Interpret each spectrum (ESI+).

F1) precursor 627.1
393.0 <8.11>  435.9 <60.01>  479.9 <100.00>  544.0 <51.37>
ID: Likely inorganic or metal-containing ion. Confidence 0.65. tR 10.6 min.

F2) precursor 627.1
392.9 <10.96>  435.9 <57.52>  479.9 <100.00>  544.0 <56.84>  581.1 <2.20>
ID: Likely inorganic or metal-containing ion. Confidence 0.65. tR 10.7 min.

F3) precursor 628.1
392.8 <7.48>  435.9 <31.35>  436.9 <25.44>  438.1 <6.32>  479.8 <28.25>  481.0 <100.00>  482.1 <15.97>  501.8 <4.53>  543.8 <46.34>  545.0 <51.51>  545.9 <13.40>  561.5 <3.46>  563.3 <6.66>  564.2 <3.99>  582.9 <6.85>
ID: Likely inorganic or metal-containing ion. Confidence 0.65. tR 10.7 min.

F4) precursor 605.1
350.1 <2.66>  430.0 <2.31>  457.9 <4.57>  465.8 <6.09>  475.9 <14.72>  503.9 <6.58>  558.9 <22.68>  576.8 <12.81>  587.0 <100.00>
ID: Likely inorganic or metal-containing ion. Confidence 0.65. tR 11.6 min.

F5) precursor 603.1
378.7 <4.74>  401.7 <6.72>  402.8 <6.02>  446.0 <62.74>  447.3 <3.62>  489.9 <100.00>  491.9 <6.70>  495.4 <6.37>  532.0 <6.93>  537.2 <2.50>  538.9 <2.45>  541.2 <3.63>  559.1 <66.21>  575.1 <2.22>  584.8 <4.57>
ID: Likely inorganic or metal-containing ion. Confidence 0.65. tR 12.2 min.

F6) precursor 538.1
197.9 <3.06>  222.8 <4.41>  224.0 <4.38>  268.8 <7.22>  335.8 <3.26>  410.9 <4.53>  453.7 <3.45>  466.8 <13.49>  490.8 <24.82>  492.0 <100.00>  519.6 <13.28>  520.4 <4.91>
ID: Likely inorganic or metal-containing ion. Confidence 0.65. tR 12.8 min.

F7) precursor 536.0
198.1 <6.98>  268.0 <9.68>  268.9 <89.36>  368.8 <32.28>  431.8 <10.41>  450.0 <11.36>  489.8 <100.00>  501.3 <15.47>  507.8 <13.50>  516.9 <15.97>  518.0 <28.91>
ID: Likely inorganic or metal-containing ion. Confidence 0.65. tR 12.9 min.

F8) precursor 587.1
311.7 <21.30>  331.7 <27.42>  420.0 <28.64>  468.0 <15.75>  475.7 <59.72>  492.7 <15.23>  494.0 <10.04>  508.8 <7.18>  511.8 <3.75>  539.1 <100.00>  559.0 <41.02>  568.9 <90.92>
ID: Likely inorganic or metal-containing ion. Confidence 0.65. tR 13.3 min.

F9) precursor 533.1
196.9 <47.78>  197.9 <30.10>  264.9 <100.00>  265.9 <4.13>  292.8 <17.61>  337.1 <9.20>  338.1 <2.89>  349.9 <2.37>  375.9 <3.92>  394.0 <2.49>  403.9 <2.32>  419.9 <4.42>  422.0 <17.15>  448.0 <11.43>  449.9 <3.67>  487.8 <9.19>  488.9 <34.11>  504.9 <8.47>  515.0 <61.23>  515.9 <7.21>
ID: Likely inorganic or metal-containing ion. Confidence 0.65. tR 14.6 min.

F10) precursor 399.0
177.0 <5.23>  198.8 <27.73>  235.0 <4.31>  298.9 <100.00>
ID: Likely inorganic or metal-containing ion. Confidence 0.65. tR 16.0 min.

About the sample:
Source: Microcystis aeruginosa
MS platform: LCQ Classic
Dataset: Microcystis aeruginosa
Repository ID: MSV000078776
